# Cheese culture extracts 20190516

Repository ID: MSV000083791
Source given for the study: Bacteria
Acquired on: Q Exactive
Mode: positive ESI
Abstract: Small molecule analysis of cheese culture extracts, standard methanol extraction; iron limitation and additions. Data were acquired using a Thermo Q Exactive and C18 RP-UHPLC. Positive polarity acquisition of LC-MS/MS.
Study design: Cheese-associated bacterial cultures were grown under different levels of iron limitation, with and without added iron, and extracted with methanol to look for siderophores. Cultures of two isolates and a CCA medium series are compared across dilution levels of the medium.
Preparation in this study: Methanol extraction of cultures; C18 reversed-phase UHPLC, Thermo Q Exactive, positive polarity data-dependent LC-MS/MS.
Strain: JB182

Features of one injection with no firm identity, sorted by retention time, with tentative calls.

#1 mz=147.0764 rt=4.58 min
strong (>30%): 84.045 [C4H6NO+] 130.050 [C5H8NO3+]
medium (5-30%): 91.054 101.071 [C4H9N2O+] 119.049
weak (<5%): 102.055 [C4H8NO2+]
Identity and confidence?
Likely formula C5H10N2O3 ([M+H]+, ion C5H11N2O3+). Estimated probability 0.84.
Ranked candidates for C5H10N2O3 [M+H]+: 0.36 Glutamine, NC(=O)CCC(N)C(=O)O; 0.64 none of these

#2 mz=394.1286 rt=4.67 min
strong (>30%): 226.087 [C14H12NO2+] 254.082 [C15H12NO3+] 300.087 [C16H14NO5+]
medium (5-30%): 121.029 [C7H5O2+] 230.045 [C12H8NO4+] 272.092 [C15H14NO4+] 348.123 [C21H18NO4+]
weak (<5%): 70.066 [C4H8N+] 394.132 [precursor]
Best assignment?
Likely formula C22H19NO6 ([M+H]+, ion C22H20NO6+). Estimated probability 0.78.

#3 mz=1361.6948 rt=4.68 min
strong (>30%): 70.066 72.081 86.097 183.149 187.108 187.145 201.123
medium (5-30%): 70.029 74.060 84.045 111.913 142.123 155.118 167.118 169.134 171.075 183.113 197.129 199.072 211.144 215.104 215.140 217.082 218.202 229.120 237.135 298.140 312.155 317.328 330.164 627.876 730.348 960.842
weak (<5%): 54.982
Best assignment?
Low-mass fragments fit 169.134 C9H17N2O+, 167.118 C9H15N2O+, 155.118 C8H15N2O+, 142.123 C8H16NO+, 86.097 C5H12N+, 84.045 C4H6NO+, 74.060 C3H8NO+, 72.081 C4H10N+, 70.066 C4H8N+, 70.029 C3H4NO+. Often a marker: 86.097 (leucine or isoleucine immonium), 70.066 (proline immonium); isomers are possible.

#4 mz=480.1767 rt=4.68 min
strong (>30%): 70.066 [C4H8N+] 155.082 [C7H11N2O2+] 183.149 337.224 374.151 [C22H20N3O3+] 398.151 [C24H20N3O3+] 434.171 [C24H24N3O5+] 452.182 [C24H26N3O6+] 480.178 [precursor]
medium (5-30%): 86.097 [C5H12N+] 91.866 112.087 [C5H10N3+] 116.071 [C5H10NO2+] 120.082 [C8H10N+] 127.087 [C6H11N2O+] 175.120 240.171 252.135 [C12H18N3O3+] 269.094 301.122 [C21H17O2+] 314.129 [C20H16N3O+] 315.137 356.139 [C22H18N3O2+] 365.221 416.161 [C24H22N3O4+] 444.154 462.166 [C25H24N3O6+]
weak (<5%): 72.081 [C4H10N+] 144.026 148.076 [C9H10NO+] 165.079 166.086 [C9H12NO2+] 197.074 241.099 251.084 281.092 [C16H13N2O3+]
What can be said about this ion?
Ion formula probably C25H26N3O7+. Estimated probability 0.80.

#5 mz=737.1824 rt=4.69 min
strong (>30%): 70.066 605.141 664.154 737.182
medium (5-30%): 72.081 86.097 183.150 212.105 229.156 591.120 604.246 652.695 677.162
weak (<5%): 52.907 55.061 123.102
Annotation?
Losses from the precursor: C2H4O2 to 677.162, C5H8O4 to 605.141. Low-mass fragments fit 86.097 C5H12N+, 72.081 C4H10N+, 70.066 C4H8N+. Often a marker: 86.097 (leucine or isoleucine immonium), 70.066 (proline immonium); isomers are possible.

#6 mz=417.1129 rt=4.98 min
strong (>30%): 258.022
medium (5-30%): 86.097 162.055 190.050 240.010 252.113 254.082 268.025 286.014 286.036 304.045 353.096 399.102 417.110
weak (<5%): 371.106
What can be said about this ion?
Losses from the precursor: H2O to 399.102, CH2O2 + H2O to 353.096. Low-mass fragments fit 86.097 C5H12N+.

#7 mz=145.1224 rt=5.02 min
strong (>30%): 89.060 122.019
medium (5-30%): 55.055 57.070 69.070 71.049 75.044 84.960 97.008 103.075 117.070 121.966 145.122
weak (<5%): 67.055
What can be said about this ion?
The ion is C8H17O2+.

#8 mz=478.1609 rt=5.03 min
strong (>30%): 237.066 [C14H9N2O2+] 279.113 [C17H15N2O2+] 297.124 [C17H17N2O3+] 327.077 [C20H11N2O3+] 377.102 [C22H17O6+] 478.163 [precursor]
medium (5-30%): 70.066 [C4H8N+] 86.097 [C5H12N+] 105.034 [C7H5O+] 107.049 [C7H7O+] 108.053 182.060 [C12H8NO+] 197.071 [C12H9N2O+] 230.045 [C12H8NO4+] 231.049 255.076 [C14H11N2O3+] 277.098 [C17H13N2O2+] 297.157 299.081 [C19H11N2O2+] 300.090 [C19H12N2O2+•] 301.098 [C19H13N2O2+] 313.097 [C20H13N2O2+] 315.077 [C19H11N2O3+] 341.114 [C18H17N2O5+] 343.072 [C20H11N2O4+] 345.087 [C20H13N2O4+] 357.133 [C20H21O6+] 361.083 [C20H13N2O5+] 363.088 [C21H15O6+] 396.132 414.144 416.160 [C24H22N3O4+] 432.156 [C24H22N3O5+] 434.171 [C24H24N3O5+] 460.150 [C25H22N3O6+]
weak (<5%): 120.081 [C8H10N+]
Identity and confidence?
Likely formula C25H23N3O7 ([M+H]+, ion C25H24N3O7+). Estimated probability 0.71.

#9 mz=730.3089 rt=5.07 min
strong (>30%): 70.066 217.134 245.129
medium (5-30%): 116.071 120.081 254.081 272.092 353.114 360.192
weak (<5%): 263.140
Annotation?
Low-mass fragments fit 120.081 C8H10N+, 116.071 C5H10NO2+, 70.066 C4H8N+. Often a marker: 70.066 (proline immonium); isomers are possible.

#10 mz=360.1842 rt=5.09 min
strong (>30%): 70.065 [C4H8N+] 105.034 [C7H5O+] 118.032 [C4H8NOS+] 130.050 [C5H8NO3+] 146.027 [C5H8NO2S+]
medium (5-30%): 76.022 [C2H6NS+] 81.070 [C6H9+] 84.045 [C4H6NO+] 88.039 [C3H6NO2+] 95.049 [C6H7O+] 95.086 [C7H11+] 97.065 [C6H9O+] 105.070 [C8H9+] 116.071 [C5H10NO2+] 120.081 [C8H10N+] 122.027 [C3H8NO2S+] 137.133 [C10H17+] 161.132 [C12H17+] 164.038 [C5H10NO3S+] 171.119 179.143 [C12H19O+] 216.150 217.134 254.157 [C14H24NOS+] 255.143 263.140 296.167 314.179 [C16H28NO3S+] 342.116 360.181 [precursor]
weak (<5%): 69.070 [C5H9+] 83.050 [C5H7O+] 97.014 [CH5O5+] 125.947 181.913 307.155
Best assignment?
Likely formula C17H29NO5S ([M+H]+, ion C17H30NO5S+). Estimated probability 0.78.
Ranked candidates for C17H29NO5S [M+H]+: 0.10 CCCCCCCC=CC(CC(=O)O)SCC(NC(C)=O)C(=O)O (in silico); 0.03 CCCCCCCCC1OC(=O)CC1SCC(NC(C)=O)C(=O)O (in silico); 0.87 none of these

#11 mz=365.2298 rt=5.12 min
strong (>30%): 347.219 [C19H32NaO4+] 365.231 [precursor]
medium (5-30%): 280.123 324.178
weak (<5%): 70.065 221.093 298.135
Best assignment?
Ion formula probably C19H34NaO5+. This ion alone may not settle the call. Estimated probability 0.76.

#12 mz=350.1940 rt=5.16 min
strong (>30%): 350.194 [precursor]
medium (5-30%): 84.045 [C4H6NO+] 130.050 [C5H8NO3+] 148.061 [C5H10NO4+] 152.032 [C5H7NNaO3+] 161.133 [C12H17+] 170.043 [C5H9NNaO4+] 203.143 [C14H19O+]
weak (<5%): 67.055 [C5H7+] 69.070 [C5H9+] 79.054 [C6H7+] 81.070 [C6H9+] 91.054 [C7H7+] 93.070 [C7H9+] 95.086 [C7H11+] 102.055 [C4H8NO2+] 105.070 [C8H9+] 107.086 [C8H11+] 117.070 [C9H9+] 119.086 [C9H11+] 124.037 [C4H7NNaO2+] 129.070 [C10H9+] 131.086 [C10H11+] 133.101 [C10H13+] 135.081 [C9H11O+] 143.086 [C11H11+] 145.102 [C11H13+] 147.080 [C10H11O+] 147.117 [C11H15+] 157.102 [C12H13+] 159.117 [C12H15+] 161.096 [C11H13O+] 175.148 [C13H19+] 185.133 [C14H17+] 214.071 [C9H12NO5+] 332.183 [C17H27NNaO4+]
What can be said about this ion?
Likely formula C17H29NO5 ([M+Na]+, ion C17H29NNaO5+). This ion alone may not settle the call. Estimated probability 0.74.

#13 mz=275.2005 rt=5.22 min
strong (>30%): 219.092 247.087 275.201 [precursor]
medium (5-30%): 67.055 [C5H7+] 79.054 [C6H7+] 81.070 [C6H9+] 91.054 [C7H7+] 93.070 [C7H9+] 95.086 [C7H11+] 105.070 [C8H9+] 107.086 [C8H11+] 119.086 [C9H11+] 121.101 [C9H13+] 131.086 [C10H11+] 133.101 [C10H13+] 135.080 [C9H11O+] 145.101 [C11H13+] 147.117 [C11H15+] 149.096 [C10H13O+] 159.117 [C12H15+] 161.133 [C12H17+] 163.112 [C11H15O+] 173.133 [C13H17+] 176.034 218.084 233.071 234.079 239.180 [C18H23+] 257.191 [C18H25O+] 262.073 265.098
weak (<5%): 107.049 [C7H7O+] 117.070 [C9H9+] 135.117 [C10H15+] 157.101 [C12H13+] 252.090
What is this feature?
The ion is C18H27O2+. Estimated probability 1.00.

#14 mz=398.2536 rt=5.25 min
strong (>30%): 71.086 [C5H11+] 84.045 [C4H6NO+] 99.080 [C6H11O+] 102.055 [C4H8NO2+] 130.050 [C5H8NO3+] 135.117 [C10H15+] 148.061 [C5H10NO4+] 251.200 [C16H27O2+]
medium (5-30%): 67.055 [C5H7+] 81.070 [C6H9+] 93.070 [C7H9+] 95.085 [C7H11+] 105.033 [C7H5O+] 107.085 [C8H11+] 117.091 [C6H13O2+] 119.086 [C9H11+] 121.101 [C9H13+] 137.096 [C9H13O+] 153.127 [C10H17O+] 167.143 [C11H19O+] 215.180 [C16H23+] 233.190 [C16H25O+] 269.214 315.055 333.158 352.249 [C20H34NO4+] 398.255 [precursor]
weak (<5%): 84.081 [C5H10N+] 138.824 314.333 324.061
What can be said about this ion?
Likely formula C21H35NO6 ([M+H]+, ion C21H36NO6+). Estimated probability 0.77.

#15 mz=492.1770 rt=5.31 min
strong (>30%): 237.066 [C14H9N2O2+] 293.130 [C18H17N2O2+] 311.139 [C18H19N2O3+] 327.076 [C20H11N2O3+] 492.181 [precursor]
medium (5-30%): 68.080 70.066 [C4H8N+] 86.097 [C5H12N+] 99.098 120.045 [C7H6NO+] 120.081 [C8H10N+] 121.932 130.108 182.060 [C12H8NO+] 197.071 [C12H9N2O+] 245.928 255.076 299.081 300.090 [C19H12N2O2+•] 301.098 [C19H13N2O2+] 315.077 [C19H11N2O3+] 329.232 331.095 342.089 345.087 [C20H13N2O4+] 355.129 [C19H19N2O5+] 363.086 [C21H15O6+] 377.102 [C22H17O6+] 413.305 428.160 [C25H22N3O4+] 430.178 [C25H24N3O4+] 444.038 446.173 [C25H24N3O5+] 448.184
Identity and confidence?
Ion formula probably C26H26N3O7+. Estimated probability 0.86.

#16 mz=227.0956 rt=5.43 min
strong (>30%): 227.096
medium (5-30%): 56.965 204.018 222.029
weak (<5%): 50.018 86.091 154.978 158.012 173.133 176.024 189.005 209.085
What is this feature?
Losses from the precursor: H2O to 209.085.
